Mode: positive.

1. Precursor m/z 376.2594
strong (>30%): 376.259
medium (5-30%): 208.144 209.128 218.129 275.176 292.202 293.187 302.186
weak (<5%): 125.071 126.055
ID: [M+H]+ of C21H33N3O3, probably CC(C)(C)C(=O)Nc1cc(NC(=O)C(C)(C)C)cc(NC(=O)C(C)(C)C)c1. (p = 0.71). Retention 575 s.
Annotated peaks: 376.259 = C21H34N3O3+ (precursor) | 302.186 = C17H24N3O2+ (loss of C4H10O) | 292.202 = C16H26N3O2+ from *Nc1cc(NC(=O)C(C)(C)C)cc(NC(=O)C(C)(C)C)c1 | 275.176 = C16H23N2O2+ from *c1cc(NC(=O)C(C)(C)C)cc(NC(=O)C(C)(C)C)c1 | 218.129 = C12H16N3O+ | 209.128 = C11H17N2O2+ | 208.144 = C11H18N3O+ | 126.055 = C6H8NO2+ | 125.071 = C6H9N2O+
Candidates for C21H33N3O3 [M+H]+, with the chance of each: CC(C)(C)C(=O)Nc1cc(NC(=O)C(C)(C)C)cc(NC(=O)C(C)(C)C)c1, p=71% | none of these, p=29%

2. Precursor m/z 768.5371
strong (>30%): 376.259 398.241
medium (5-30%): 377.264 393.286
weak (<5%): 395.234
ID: [2M+NH4]+ of C21H33N3O3; best candidate, uncertain: CC(C)(C)C(=O)Nc1cc(NC(=O)C(C)(C)C)cc(NC(=O)C(C)(C)C)c1. Another ion of the same compound would help confirm this. (p = 0.65). Retention 576 s.
Annotated peaks: 393.286 = C21H37N4O3+ | 376.259 = C21H34N3O3+

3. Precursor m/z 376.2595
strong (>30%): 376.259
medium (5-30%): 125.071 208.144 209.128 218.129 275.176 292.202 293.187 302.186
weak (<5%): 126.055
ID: [M+H]+ of C21H33N3O3, probably CC(C)(C)C(=O)Nc1cc(NC(=O)C(C)(C)C)cc(NC(=O)C(C)(C)C)c1. Class: Benzene and substituted derivatives. (p = 0.71). Retention 576 s.
Annotated peaks: 376.259 = C21H34N3O3+ (precursor) | 302.186 = C17H24N3O2+ (loss of C4H10O) | 292.202 = C16H26N3O2+ from *Nc1cc(NC(=O)C(C)(C)C)cc(NC(=O)C(C)(C)C)c1 | 275.176 = C16H23N2O2+ from *c1cc(NC(=O)C(C)(C)C)cc(NC(=O)C(C)(C)C)c1 | 218.129 = C12H16N3O+ | 209.128 = C11H17N2O2+ | 208.144 = C11H18N3O+ | 126.055 = C6H8NO2+ | 125.071 = C6H9N2O+
Candidates for C21H33N3O3 [M+H]+, with the chance of each: CC(C)(C)C(=O)Nc1cc(NC(=O)C(C)(C)C)cc(NC(=O)C(C)(C)C)c1, p=71% | none of these, p=29%

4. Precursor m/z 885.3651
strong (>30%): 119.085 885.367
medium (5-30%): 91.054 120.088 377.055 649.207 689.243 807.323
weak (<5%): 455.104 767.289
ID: [M+H]+ of C53H58O8P2; best candidate, uncertain: CC(C)(c1ccccc1)c1ccc(OP2(=O)OCC3(CO2)COP(=O)(Oc2ccc(C(C)(C)c4ccccc4)cc2C(C)(C)c2ccccc2)OC3)c(C(C)(C)c2ccccc2)c1. A better scan would help confirm this. (p = 0.52). Retention 1071 s.
Annotated peaks: 885.367 = C53H59O8P2+ (precursor) | 807.323 = C47H53O8P2+ (loss of C6H6) | 119.085 = C9H11+ | 91.054 = C7H7+
Candidates for C53H58O8P2 [M+H]+, with the chance of each: CC(C)(c1ccccc1)c1ccc(OP2(=O)OCC3(CO2)COP(=O)(Oc2ccc(C(C)(C)c4ccccc4)cc2C(C)(C)c2ccccc2)OC3)c(C(C)(C)c2ccccc2)c1, p=52% | none of these, p=48%

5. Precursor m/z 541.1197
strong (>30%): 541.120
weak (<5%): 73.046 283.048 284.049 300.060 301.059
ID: Reads as siloxane background ion. A better scan would help confirm this. (p = 0.93). Retention 1229 s.

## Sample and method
Mass spectrometer: impact
Run type: blank
Data set: Burkholderia trimethoprim LB
Tags: Burkholderia, Trimethoprim
